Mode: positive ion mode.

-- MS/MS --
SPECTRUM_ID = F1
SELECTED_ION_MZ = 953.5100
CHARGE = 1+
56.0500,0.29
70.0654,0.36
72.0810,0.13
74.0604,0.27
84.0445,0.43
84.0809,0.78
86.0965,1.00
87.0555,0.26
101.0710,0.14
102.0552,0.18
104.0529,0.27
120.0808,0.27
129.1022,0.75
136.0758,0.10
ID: Fragments with one fitting formula: 136.0758 C8H10NO+, 129.1022 C6H13N2O+, 120.0808 C8H10N+, 102.0552 C4H8NO2+, 101.0710 C4H9N2O+, 87.0555 C3H7N2O+, 86.0965 C5H12N+, 84.0809 C5H10N+, 84.0445 C4H6NO+, 74.0604 C3H8NO+, 72.0810 C4H10N+, 70.0654 C4H8N+, 56.0500 C3H6N+. Elutes at 12.1 min.

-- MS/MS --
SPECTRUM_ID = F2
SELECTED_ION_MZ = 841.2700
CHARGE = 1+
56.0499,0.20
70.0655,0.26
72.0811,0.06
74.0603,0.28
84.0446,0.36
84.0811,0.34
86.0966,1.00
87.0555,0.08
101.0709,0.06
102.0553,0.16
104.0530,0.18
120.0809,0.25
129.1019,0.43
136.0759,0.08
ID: Fragments with one fitting formula: 136.0759 C8H10NO+, 120.0809 C8H10N+, 102.0553 C4H8NO2+, 101.0709 C4H9N2O+, 87.0555 C3H7N2O+, 86.0966 C5H12N+, 84.0811 C5H10N+, 84.0446 C4H6NO+, 74.0603 C3H8NO+, 72.0811 C4H10N+, 70.0655 C4H8N+, 56.0499 C3H6N+. Elutes at 6.8 min.

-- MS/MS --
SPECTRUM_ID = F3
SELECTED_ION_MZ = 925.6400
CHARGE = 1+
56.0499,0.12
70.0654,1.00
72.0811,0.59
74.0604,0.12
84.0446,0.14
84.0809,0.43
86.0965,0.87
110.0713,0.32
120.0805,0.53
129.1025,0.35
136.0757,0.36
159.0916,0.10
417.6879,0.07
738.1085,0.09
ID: Fragments with one fitting formula: 159.0916 C10H11N2+, 136.0757 C8H10NO+, 129.1025 C6H13N2O+, 120.0805 C8H10N+, 110.0713 C5H8N3+, 86.0965 C5H12N+, 84.0809 C5H10N+, 84.0446 C4H6NO+, 74.0604 C3H8NO+, 72.0811 C4H10N+, 70.0654 C4H8N+, 56.0499 C3H6N+. Elutes at 6.3 min.

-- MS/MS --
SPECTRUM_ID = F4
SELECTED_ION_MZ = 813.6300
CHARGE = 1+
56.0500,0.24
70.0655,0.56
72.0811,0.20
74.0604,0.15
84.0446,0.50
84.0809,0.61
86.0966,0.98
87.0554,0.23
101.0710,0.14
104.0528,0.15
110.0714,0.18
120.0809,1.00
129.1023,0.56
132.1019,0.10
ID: Fragments with one fitting formula: 132.1019 C6H14NO2+, 129.1023 C6H13N2O+, 120.0809 C8H10N+, 110.0714 C5H8N3+, 101.0710 C4H9N2O+, 87.0554 C3H7N2O+, 86.0966 C5H12N+, 84.0809 C5H10N+, 84.0446 C4H6NO+, 74.0604 C3H8NO+, 72.0811 C4H10N+, 70.0655 C4H8N+, 56.0500 C3H6N+. Elutes at 4.2 min.

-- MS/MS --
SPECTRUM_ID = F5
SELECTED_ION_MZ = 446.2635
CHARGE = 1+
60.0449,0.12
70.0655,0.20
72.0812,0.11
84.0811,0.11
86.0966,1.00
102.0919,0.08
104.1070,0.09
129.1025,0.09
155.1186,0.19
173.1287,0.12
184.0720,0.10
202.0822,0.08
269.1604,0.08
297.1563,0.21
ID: Fragments with one fitting formula: 173.1287 C8H17N2O2+, 155.1186 C8H15N2O+, 129.1025 C6H13N2O+, 104.1070 C5H14NO+, 102.0919 C5H12NO+, 86.0966 C5H12N+, 84.0811 C5H10N+, 72.0812 C4H10N+, 70.0655 C4H8N+, 60.0449 C2H6NO+. Elutes at 2.6 min.

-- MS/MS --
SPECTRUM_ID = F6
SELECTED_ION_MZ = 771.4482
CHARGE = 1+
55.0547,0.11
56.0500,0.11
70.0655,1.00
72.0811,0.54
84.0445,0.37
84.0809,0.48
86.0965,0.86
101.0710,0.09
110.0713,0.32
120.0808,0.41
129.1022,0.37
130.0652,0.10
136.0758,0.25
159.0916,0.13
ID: Fragments with one fitting formula: 159.0916 C10H11N2+, 136.0758 C8H10NO+, 130.0652 C9H8N+, 129.1022 C6H13N2O+, 120.0808 C8H10N+, 110.0713 C5H8N3+, 101.0710 C4H9N2O+, 86.0965 C5H12N+, 84.0809 C5H10N+, 84.0445 C4H6NO+, 72.0811 C4H10N+, 70.0655 C4H8N+, 56.0500 C3H6N+, 55.0547 C4H7+. Elutes at 4.6 min.

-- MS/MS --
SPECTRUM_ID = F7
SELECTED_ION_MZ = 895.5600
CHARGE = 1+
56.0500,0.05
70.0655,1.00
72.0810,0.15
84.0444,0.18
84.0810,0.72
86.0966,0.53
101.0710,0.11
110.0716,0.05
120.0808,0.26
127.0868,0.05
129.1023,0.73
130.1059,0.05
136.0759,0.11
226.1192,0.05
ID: Fragments with one fitting formula: 136.0759 C8H10NO+, 129.1023 C6H13N2O+, 120.0808 C8H10N+, 110.0716 C5H8N3+, 101.0710 C4H9N2O+, 86.0966 C5H12N+, 84.0810 C5H10N+, 84.0444 C4H6NO+, 72.0810 C4H10N+, 70.0655 C4H8N+. Elutes at 3.9 min.

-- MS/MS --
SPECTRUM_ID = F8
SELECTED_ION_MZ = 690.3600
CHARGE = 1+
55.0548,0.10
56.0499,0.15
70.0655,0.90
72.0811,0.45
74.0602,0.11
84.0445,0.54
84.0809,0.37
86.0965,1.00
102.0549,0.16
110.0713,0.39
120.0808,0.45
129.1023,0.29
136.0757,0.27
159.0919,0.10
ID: Candidate ion formulas, none certain: C35H52N3O11+, score 0.12. Fragments with one fitting formula: 159.0919 C10H11N2+, 136.0757 C8H10NO+, 129.1023 C6H13N2O+, 120.0808 C8H10N+, 110.0713 C5H8N3+, 102.0549 C4H8NO2+, 86.0965 C5H12N+, 84.0809 C5H10N+, 84.0445 C4H6NO+, 74.0602 C3H8NO+, 72.0811 C4H10N+, 70.0655 C4H8N+, 56.0499 C3H6N+, 55.0548 C4H7+. Elutes at 4.6 min.

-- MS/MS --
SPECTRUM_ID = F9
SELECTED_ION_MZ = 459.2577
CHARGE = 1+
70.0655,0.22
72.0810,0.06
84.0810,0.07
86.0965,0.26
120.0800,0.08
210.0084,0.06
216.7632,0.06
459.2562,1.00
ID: Fragments with one fitting formula: 86.0965 C5H12N+, 84.0810 C5H10N+, 72.0810 C4H10N+, 70.0655 C4H8N+. Elutes at 3.3 min.

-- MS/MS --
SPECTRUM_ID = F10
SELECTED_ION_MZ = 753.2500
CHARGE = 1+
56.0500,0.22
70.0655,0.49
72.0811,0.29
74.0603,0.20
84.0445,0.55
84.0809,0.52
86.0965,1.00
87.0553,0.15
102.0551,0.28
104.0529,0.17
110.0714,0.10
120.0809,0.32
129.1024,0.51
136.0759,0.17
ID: Fragments with one fitting formula: 136.0759 C8H10NO+, 129.1024 C6H13N2O+, 120.0809 C8H10N+, 110.0714 C5H8N3+, 102.0551 C4H8NO2+, 87.0553 C3H7N2O+, 86.0965 C5H12N+, 84.0809 C5H10N+, 84.0445 C4H6NO+, 74.0603 C3H8NO+, 72.0811 C4H10N+, 70.0655 C4H8N+, 56.0500 C3H6N+. Elutes at 5.5 min.

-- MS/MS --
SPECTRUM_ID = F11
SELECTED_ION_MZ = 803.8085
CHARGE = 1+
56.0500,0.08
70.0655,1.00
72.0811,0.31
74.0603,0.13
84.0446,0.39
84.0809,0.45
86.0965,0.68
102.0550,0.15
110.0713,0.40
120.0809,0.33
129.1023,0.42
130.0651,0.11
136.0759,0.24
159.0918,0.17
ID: Fragments with one fitting formula: 159.0918 C10H11N2+, 136.0759 C8H10NO+, 130.0651 C9H8N+, 129.1023 C6H13N2O+, 120.0809 C8H10N+, 110.0713 C5H8N3+, 102.0550 C4H8NO2+, 86.0965 C5H12N+, 84.0809 C5H10N+, 84.0446 C4H6NO+, 74.0603 C3H8NO+, 72.0811 C4H10N+, 70.0655 C4H8N+, 56.0500 C3H6N+. Elutes at 4.4 min.

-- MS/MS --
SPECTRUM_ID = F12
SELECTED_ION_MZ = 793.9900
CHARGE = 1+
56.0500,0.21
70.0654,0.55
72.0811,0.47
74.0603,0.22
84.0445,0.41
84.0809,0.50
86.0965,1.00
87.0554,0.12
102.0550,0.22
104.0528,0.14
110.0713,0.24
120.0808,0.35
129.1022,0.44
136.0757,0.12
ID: Fragments with one fitting formula: 136.0757 C8H10NO+, 129.1022 C6H13N2O+, 120.0808 C8H10N+, 110.0713 C5H8N3+, 102.0550 C4H8NO2+, 87.0554 C3H7N2O+, 86.0965 C5H12N+, 84.0809 C5H10N+, 84.0445 C4H6NO+, 74.0603 C3H8NO+, 72.0811 C4H10N+, 70.0654 C4H8N+, 56.0500 C3H6N+. Elutes at 4.4 min.

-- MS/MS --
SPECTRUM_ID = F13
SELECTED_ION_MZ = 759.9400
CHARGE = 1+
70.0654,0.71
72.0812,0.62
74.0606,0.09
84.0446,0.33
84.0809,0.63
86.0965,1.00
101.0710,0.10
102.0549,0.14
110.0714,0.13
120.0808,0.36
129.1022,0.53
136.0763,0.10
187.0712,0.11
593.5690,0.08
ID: Fragments with one fitting formula: 136.0763 C8H10NO+, 129.1022 C6H13N2O+, 120.0808 C8H10N+, 110.0714 C5H8N3+, 102.0549 C4H8NO2+, 101.0710 C4H9N2O+, 86.0965 C5H12N+, 84.0809 C5H10N+, 84.0446 C4H6NO+, 74.0606 C3H8NO+, 72.0812 C4H10N+, 70.0654 C4H8N+. Elutes at 3.9 min.

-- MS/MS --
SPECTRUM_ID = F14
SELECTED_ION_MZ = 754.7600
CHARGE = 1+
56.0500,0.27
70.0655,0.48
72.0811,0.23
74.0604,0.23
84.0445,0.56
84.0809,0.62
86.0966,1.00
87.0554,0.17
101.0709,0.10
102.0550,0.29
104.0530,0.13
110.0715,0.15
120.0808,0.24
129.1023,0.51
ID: Fragments with one fitting formula: 129.1023 C6H13N2O+, 120.0808 C8H10N+, 110.0715 C5H8N3+, 102.0550 C4H8NO2+, 101.0709 C4H9N2O+, 87.0554 C3H7N2O+, 86.0966 C5H12N+, 84.0809 C5H10N+, 84.0445 C4H6NO+, 74.0604 C3H8NO+, 72.0811 C4H10N+, 70.0655 C4H8N+, 56.0500 C3H6N+. Elutes at 4.0 min.

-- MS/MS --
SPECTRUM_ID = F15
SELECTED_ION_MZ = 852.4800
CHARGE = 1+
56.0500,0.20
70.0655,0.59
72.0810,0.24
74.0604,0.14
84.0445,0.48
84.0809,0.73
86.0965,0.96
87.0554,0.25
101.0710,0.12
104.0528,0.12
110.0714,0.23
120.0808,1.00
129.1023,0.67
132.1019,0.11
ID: Fragments with one fitting formula: 132.1019 C6H14NO2+, 129.1023 C6H13N2O+, 120.0808 C8H10N+, 110.0714 C5H8N3+, 101.0710 C4H9N2O+, 87.0554 C3H7N2O+, 86.0965 C5H12N+, 84.0809 C5H10N+, 84.0445 C4H6NO+, 74.0604 C3H8NO+, 72.0810 C4H10N+, 70.0655 C4H8N+, 56.0500 C3H6N+. Elutes at 4.3 min.

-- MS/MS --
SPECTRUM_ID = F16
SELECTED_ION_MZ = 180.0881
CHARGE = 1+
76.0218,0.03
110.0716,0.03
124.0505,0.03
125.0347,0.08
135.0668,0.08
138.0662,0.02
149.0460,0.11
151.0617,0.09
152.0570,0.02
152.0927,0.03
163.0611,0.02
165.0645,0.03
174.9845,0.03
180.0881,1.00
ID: Ion C7H10N5O+, likely [M+H]+ of C7H9N5O; structure open. Elutes at 0.6 min.
Peak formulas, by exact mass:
180.0881 C7H10N5O+ (precursor)
165.0645 C6H7N5O+•
163.0611 C7H7N4O+ loss of NH3
152.0927 C6H10N5+ loss of CO
152.0570 C5H6N5O+ loss of C2H4
151.0617 C6H7N4O+ loss of CH3N
149.0460 C6H5N4O+ loss of CH5N
138.0662 C6H8N3O+ loss of CH2N2
135.0668 C6H7N4+ loss of CH3NO
124.0505 C5H6N3O+ loss of C2H4N2
110.0716 C5H8N3+ loss of C2H2N2O

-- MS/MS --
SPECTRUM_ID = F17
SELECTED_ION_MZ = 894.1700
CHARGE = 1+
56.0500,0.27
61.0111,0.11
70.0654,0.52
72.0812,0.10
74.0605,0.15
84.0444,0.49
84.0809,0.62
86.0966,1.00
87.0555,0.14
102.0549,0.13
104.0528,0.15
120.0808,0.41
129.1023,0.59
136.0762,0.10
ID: Fragments with one fitting formula: 136.0762 C8H10NO+, 129.1023 C6H13N2O+, 120.0808 C8H10N+, 102.0549 C4H8NO2+, 87.0555 C3H7N2O+, 86.0966 C5H12N+, 84.0809 C5H10N+, 84.0444 C4H6NO+, 74.0605 C3H8NO+, 72.0812 C4H10N+, 70.0654 C4H8N+, 56.0500 C3H6N+. Elutes at 6.7 min.

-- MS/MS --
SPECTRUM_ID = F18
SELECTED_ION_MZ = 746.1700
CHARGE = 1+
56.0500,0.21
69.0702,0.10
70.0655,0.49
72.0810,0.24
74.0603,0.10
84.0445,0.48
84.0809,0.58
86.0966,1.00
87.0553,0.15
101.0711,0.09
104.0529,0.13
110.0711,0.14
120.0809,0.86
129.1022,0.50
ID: Fragments with one fitting formula: 129.1022 C6H13N2O+, 120.0809 C8H10N+, 110.0711 C5H8N3+, 101.0711 C4H9N2O+, 87.0553 C3H7N2O+, 86.0966 C5H12N+, 84.0809 C5H10N+, 84.0445 C4H6NO+, 74.0603 C3H8NO+, 72.0810 C4H10N+, 70.0655 C4H8N+, 69.0702 C5H9+, 56.0500 C3H6N+. Elutes at 4.3 min.

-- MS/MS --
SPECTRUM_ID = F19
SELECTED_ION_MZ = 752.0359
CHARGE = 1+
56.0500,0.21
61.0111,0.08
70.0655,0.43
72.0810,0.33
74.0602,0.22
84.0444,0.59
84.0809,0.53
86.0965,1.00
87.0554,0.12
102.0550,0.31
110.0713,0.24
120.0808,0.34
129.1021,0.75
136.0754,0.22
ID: Fragments with one fitting formula: 129.1021 C6H13N2O+, 120.0808 C8H10N+, 110.0713 C5H8N3+, 102.0550 C4H8NO2+, 87.0554 C3H7N2O+, 86.0965 C5H12N+, 84.0809 C5H10N+, 84.0444 C4H6NO+, 74.0602 C3H8NO+, 72.0810 C4H10N+, 70.0655 C4H8N+, 56.0500 C3H6N+. Elutes at 6.3 min.

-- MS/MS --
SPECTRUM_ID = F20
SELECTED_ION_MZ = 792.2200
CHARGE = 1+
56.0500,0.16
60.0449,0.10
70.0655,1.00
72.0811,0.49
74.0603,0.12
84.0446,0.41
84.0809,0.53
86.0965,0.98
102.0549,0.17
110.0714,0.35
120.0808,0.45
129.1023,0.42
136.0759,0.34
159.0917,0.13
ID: Fragments with one fitting formula: 159.0917 C10H11N2+, 136.0759 C8H10NO+, 129.1023 C6H13N2O+, 120.0808 C8H10N+, 110.0714 C5H8N3+, 102.0549 C4H8NO2+, 86.0965 C5H12N+, 84.0809 C5H10N+, 84.0446 C4H6NO+, 74.0603 C3H8NO+, 72.0811 C4H10N+, 70.0655 C4H8N+, 60.0449 C2H6NO+, 56.0500 C3H6N+. Elutes at 4.4 min.

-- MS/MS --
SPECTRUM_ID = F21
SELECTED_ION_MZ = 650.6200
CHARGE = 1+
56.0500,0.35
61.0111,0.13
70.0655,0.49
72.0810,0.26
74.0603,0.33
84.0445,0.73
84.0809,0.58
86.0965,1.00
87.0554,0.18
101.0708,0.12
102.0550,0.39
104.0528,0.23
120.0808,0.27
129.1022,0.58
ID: Candidate ion formulas, none certain: C40H80N3O3+, score 0.30. Fragments with one fitting formula: 129.1022 C6H13N2O+, 120.0808 C8H10N+, 102.0550 C4H8NO2+, 101.0708 C4H9N2O+, 87.0554 C3H7N2O+, 86.0965 C5H12N+, 84.0809 C5H10N+, 84.0445 C4H6NO+, 74.0603 C3H8NO+, 72.0810 C4H10N+, 70.0655 C4H8N+, 56.0500 C3H6N+. Elutes at 4.1 min.

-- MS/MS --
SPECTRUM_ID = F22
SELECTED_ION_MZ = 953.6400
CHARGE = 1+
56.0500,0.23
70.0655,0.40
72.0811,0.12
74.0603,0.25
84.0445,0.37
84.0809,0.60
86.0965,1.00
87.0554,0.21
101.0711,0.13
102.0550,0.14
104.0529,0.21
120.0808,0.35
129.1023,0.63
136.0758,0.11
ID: Fragments with one fitting formula: 136.0758 C8H10NO+, 129.1023 C6H13N2O+, 120.0808 C8H10N+, 102.0550 C4H8NO2+, 101.0711 C4H9N2O+, 87.0554 C3H7N2O+, 86.0965 C5H12N+, 84.0809 C5H10N+, 84.0445 C4H6NO+, 74.0603 C3H8NO+, 72.0811 C4H10N+, 70.0655 C4H8N+, 56.0500 C3H6N+. Elutes at 4.4 min.

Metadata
Source: Mus musculus
Mass spectrometer: Q Exactive
Preparation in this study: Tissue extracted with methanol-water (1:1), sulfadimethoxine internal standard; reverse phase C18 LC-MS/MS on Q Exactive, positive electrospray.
Extract: methanol-water (1:1)
Method: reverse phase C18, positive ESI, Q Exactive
Data set: ABX 3D Mouse Plates 1-16
Tags: 3DMouse
